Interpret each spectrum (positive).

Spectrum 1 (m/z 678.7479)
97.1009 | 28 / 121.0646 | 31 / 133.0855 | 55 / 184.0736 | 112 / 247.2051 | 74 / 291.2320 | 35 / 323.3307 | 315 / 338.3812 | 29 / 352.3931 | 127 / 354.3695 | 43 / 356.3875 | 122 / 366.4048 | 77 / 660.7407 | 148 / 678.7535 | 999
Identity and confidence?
Mass differences fit H2O to 660.7407. Low-mass fragments fit 97.1009 C7H13+. RT 4933 s.

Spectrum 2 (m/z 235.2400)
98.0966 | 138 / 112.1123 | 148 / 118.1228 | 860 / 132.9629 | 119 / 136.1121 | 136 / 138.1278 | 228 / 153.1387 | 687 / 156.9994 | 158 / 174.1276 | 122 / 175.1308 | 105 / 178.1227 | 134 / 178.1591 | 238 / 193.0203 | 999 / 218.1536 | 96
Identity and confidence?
The ion at 118.1228 would be the monomer if this is a proton-bound dimer. Low-mass fragments fit 118.1228 C6H16NO+. RT 4981 s.

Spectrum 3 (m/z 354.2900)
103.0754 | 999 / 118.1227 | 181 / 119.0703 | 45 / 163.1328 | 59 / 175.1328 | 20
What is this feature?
Low-mass fragments fit 118.1227 C6H16NO+. RT 4938 s.

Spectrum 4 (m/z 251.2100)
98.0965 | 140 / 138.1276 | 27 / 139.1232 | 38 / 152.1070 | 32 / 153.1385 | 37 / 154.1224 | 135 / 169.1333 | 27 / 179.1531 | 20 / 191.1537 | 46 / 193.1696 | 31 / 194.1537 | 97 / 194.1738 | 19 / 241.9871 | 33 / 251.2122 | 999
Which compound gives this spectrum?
Candidate ion formulas, none certain: C15H27N2O+ (score 0.80, explains 85%). The first would be C15H26N2O as [M+H]+. Under C15H27N2O+: fragment formulas: 194.1537 C12H20NO+, 193.1696 C12H21N2+, 191.1537 C12H19N2+, 179.1531 C11H19N2+, 169.1333 C9H17N2O+, 154.1224 C9H16NO+, 153.1385 C9H17N2+, 152.1070 C9H14NO+, 139.1232 C8H15N2+, 138.1276 C9H16N+, 98.0965 C6H12N+. RT 4979 s.

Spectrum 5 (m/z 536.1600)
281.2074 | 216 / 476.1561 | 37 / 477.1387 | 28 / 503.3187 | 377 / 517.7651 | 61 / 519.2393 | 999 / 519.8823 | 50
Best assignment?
Reads as siloxane background ion. This scan alone may not settle the call. Confidence 0.93. RT 5023 s.

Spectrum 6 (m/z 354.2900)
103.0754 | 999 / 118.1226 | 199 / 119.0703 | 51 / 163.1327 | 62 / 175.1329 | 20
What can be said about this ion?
Low-mass fragments fit 119.0703 C5H11O3+, 118.1226 C6H16NO+. RT 5000 s.

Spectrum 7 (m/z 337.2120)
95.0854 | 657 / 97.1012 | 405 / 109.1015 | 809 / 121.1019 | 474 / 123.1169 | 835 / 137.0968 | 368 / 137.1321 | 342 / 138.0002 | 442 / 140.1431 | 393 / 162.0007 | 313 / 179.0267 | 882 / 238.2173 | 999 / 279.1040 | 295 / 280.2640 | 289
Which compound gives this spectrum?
Low-mass fragments fit 140.1431 C9H18N+, 137.1321 C10H17+, 137.0968 C9H13O+, 123.1169 C9H15+, 121.1019 C9H13+, 109.1015 C8H13+, 97.1012 C7H13+, 95.0854 C7H11+. RT 4978 s.

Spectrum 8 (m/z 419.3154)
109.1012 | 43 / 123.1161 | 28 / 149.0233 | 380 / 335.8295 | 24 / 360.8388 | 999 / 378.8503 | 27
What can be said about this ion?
C26H43O4+; most likely C26H42O4 as [M+H]+. No structure assigned. Much of the strong signal is not assigned to this ion. RT 4932 s.

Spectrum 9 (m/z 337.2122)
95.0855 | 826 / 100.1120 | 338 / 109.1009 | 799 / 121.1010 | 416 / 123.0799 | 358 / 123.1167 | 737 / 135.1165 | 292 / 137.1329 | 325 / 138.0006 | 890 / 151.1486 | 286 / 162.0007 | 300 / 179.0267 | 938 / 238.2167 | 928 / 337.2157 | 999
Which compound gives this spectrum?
Low-mass fragments fit 151.1486 C11H19+, 137.1329 C10H17+, 135.1165 C10H15+, 123.1167 C9H15+, 121.1010 C9H13+, 109.1009 C8H13+, 100.1120 C6H14N+, 95.0855 C7H11+. RT 4915 s.

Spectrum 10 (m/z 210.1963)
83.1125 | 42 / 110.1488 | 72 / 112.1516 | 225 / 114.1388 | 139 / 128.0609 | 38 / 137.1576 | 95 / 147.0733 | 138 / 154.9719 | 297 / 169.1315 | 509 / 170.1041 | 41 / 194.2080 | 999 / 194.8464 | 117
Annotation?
Ion formula C12H24N3+; adduct and structure open. This scan alone may not settle the call. Much of the strong signal is not assigned to this ion. RT 5014 s.

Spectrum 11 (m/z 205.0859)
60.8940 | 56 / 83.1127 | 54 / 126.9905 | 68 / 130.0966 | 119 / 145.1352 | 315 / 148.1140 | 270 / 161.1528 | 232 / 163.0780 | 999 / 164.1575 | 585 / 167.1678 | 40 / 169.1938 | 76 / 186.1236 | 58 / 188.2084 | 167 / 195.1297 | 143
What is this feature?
Low-mass fragments fit 130.0966 C5H12N3O+. RT 5028 s.

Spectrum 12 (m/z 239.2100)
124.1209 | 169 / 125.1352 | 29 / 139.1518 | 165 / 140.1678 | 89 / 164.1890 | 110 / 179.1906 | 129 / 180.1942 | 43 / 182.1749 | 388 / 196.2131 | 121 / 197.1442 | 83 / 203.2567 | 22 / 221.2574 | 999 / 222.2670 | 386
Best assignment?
Ion formula C14H27N2O+; adduct and structure open. This scan alone may not settle the call. Much of the strong signal is not assigned to this ion. RT 5029 s.

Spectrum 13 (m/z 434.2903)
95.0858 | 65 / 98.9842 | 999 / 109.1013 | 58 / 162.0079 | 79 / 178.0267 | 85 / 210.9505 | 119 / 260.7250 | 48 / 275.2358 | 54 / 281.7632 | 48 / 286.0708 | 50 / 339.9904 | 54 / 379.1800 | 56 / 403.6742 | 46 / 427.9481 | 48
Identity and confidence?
Ion formula probably C25H40NO5+. This scan alone may not settle the call. Much of the strong signal is not assigned to this ion. RT 4989 s.

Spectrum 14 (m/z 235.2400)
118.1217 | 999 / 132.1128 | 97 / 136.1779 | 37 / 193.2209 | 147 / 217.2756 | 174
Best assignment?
The ion at 118.1217 would be the monomer if this is a proton-bound dimer. RT 4917 s.

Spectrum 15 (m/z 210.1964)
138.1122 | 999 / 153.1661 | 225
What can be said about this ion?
Ion formula C12H24N3+; adduct and structure open. This scan alone may not settle the call. Much of the strong signal is not assigned to this ion. RT 4951 s.

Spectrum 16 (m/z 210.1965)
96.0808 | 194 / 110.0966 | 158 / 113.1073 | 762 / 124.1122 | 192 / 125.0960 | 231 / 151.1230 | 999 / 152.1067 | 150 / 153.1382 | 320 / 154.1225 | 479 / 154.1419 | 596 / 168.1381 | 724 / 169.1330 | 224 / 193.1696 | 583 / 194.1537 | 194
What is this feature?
C12H24N3+; most likely C12H23N3 as [M+H]+. No structure assigned. This scan alone may not settle the call. Confidence 0.79. RT 4948 s.
Annotated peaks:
- 193.1696 C12H21N2+ (NH3 lost)
- 153.1382 C9H17N2+ (C3H7N lost)
- 151.1230 C9H15N2+ (C3H9N lost)
- 124.1122 C8H14N+ (C4H10N2 lost)
- 113.1073 C6H13N2+ (C6H11N lost)
- 110.0966 C7H12N+
- 96.0808 C6H10N+

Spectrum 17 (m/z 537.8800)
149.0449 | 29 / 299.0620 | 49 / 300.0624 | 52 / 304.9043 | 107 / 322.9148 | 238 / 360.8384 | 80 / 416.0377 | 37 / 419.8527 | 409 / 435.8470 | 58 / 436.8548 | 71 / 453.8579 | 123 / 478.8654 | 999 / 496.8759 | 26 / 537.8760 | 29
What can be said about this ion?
Reads as inorganic or metal-containing ion. Confidence 0.80. RT 4993 s.

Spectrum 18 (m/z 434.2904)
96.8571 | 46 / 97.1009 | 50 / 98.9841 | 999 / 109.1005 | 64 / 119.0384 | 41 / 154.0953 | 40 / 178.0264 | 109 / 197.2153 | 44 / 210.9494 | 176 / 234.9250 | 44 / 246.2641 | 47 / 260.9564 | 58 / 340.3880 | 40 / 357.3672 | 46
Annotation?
Low-mass fragments fit 109.1005 C8H13+, 97.1009 C7H13+. RT 4920 s.

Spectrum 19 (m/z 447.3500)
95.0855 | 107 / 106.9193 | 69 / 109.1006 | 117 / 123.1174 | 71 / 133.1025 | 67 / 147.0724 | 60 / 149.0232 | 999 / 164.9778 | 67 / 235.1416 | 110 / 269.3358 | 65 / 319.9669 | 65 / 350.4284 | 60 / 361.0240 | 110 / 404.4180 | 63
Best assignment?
Low-mass fragments fit 123.1174 C9H15+, 109.1006 C8H13+, 95.0855 C7H11+. RT 4925 s.

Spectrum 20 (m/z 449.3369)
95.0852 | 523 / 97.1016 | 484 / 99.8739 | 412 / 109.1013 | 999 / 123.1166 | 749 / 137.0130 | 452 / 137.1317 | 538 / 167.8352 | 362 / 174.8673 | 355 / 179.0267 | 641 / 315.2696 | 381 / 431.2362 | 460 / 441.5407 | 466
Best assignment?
Ion formula probably C26H45N2O4+. This scan alone may not settle the call. Confidence 0.72. RT 4987 s.
Annotated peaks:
- 315.2696 C22H35O+
- 137.1317 C10H17+
- 123.1166 C9H15+
- 109.1013 C8H13+
- 97.1016 C7H13+
- 95.0852 C7H11+

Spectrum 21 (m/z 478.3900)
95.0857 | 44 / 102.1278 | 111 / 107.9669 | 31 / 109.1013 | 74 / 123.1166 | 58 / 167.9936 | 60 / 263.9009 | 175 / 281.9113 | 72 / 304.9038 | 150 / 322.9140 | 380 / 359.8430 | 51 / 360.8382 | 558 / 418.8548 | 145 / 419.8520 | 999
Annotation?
Low-mass fragments fit 123.1166 C9H15+, 109.1013 C8H13+, 102.1278 C6H16N+. RT 4995 s.

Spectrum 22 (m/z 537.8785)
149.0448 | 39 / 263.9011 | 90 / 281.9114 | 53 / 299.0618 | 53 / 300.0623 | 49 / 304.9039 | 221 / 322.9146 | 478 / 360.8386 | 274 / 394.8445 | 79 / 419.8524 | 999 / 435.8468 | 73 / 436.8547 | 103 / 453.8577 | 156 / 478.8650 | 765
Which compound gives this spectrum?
Reads as inorganic or metal-containing ion. Confidence 0.80. RT 4930 s.

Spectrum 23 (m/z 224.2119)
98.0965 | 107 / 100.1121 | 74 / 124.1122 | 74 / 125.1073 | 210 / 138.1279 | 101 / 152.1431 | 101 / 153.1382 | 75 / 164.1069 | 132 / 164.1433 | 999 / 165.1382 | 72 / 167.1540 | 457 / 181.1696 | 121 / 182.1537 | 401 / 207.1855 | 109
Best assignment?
C13H26N3+; most likely C13H25N3 as [M+H]+. No structure assigned. Confidence 0.87. RT 5016 s.
Possible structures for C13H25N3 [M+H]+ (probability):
- CC(C)C1N2CC3(C)CN1CC(C)(C2)C3N, p=0.11
- not listed, p=0.89
Annotated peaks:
- 207.1855 C13H23N2+ (NH3 lost)
- 181.1696 C11H21N2+ (C2H5N lost)
- 167.1540 C10H19N2+ (C3H7N lost)
- 165.1382 C10H17N2+ (C3H9N lost)
- 164.1433 C11H18N+ (C2H8N2 lost)
- 153.1382 C9H17N2+ (C4H9N lost)
- 152.1431 C10H18N+ (C3H8N2 lost)
- 138.1279 C9H16N+ (C4H10N2 lost)
- 125.1073 C7H13N2+ (C6H13N lost)
- 124.1122 C8H14N+
- 100.1121 C6H14N+
- 98.0965 C6H12N+

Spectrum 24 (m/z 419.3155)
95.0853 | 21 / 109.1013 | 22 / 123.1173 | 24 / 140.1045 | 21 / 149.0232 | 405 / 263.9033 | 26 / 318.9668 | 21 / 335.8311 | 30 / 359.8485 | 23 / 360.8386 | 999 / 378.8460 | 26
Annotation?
C26H43O4+; most likely C26H42O4 as [M+H]+. No structure assigned. Much of the strong signal is not assigned to this ion. RT 4994 s.

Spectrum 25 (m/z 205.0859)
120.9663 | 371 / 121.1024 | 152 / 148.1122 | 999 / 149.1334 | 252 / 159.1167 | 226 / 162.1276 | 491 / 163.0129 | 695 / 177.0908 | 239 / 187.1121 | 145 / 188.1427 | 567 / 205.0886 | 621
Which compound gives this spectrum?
Ion formula probably C12H13O3+. This spectrum alone may not be enough to confirm it. RT 4964 s.

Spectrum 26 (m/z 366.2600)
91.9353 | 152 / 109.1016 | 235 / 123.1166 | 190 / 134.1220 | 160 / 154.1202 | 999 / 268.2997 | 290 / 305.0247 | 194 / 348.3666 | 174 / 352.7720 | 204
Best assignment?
Low-mass fragments fit 123.1166 C9H15+, 109.1016 C8H13+. RT 4939 s.

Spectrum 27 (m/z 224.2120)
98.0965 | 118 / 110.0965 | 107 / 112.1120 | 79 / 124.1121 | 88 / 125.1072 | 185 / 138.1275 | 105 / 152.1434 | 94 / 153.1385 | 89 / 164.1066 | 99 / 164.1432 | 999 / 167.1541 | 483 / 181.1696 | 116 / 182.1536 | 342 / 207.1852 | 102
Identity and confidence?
C13H26N3+; most likely C13H25N3 as [M+H]+. No structure assigned. Confidence 0.87. RT 4952 s.
Possible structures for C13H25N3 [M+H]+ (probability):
- CC(C)C1N2CC3(C)CN1CC(C)(C2)C3N, p=0.11
- not listed, p=0.89
Annotated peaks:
- 207.1852 C13H23N2+ (NH3 lost)
- 181.1696 C11H21N2+ (C2H5N lost)
- 167.1541 C10H19N2+ (C3H7N lost)
- 164.1432 C11H18N+ (C2H8N2 lost)
- 153.1385 C9H17N2+ (C4H9N lost)
- 152.1434 C10H18N+ (C3H8N2 lost)
- 138.1275 C9H16N+ (C4H10N2 lost)
- 125.1072 C7H13N2+ (C6H13N lost)
- 124.1121 C8H14N+
- 112.1120 C7H14N+
- 110.0965 C7H12N+
- 98.0965 C6H12N+

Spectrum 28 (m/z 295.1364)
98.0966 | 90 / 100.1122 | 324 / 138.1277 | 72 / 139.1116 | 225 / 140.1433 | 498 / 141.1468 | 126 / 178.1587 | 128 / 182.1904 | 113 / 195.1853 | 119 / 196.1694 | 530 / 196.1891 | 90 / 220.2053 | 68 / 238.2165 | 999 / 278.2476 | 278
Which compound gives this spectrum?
Low-mass fragments fit 100.1122 C6H14N+, 98.0966 C6H12N+. RT 4960 s.

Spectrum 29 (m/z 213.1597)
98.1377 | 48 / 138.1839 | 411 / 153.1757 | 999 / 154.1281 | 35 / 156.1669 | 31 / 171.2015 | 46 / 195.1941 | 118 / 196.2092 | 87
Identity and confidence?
Ion formula C11H21N2O2+; adduct and structure open. This scan alone may not settle the call. Much of the strong signal is not assigned to this ion. RT 4967 s.

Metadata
Sample origin: Homo sapiens
MS platform: LTQ Orbitrap Velos
Sample metadata: treatment: mock infection; method: lipidomics LC-MS/MS positive mode, HSS T3 column, LTQ Orbitrap Velos; time: 24 h; material: primary human airway epithelial cells
Study: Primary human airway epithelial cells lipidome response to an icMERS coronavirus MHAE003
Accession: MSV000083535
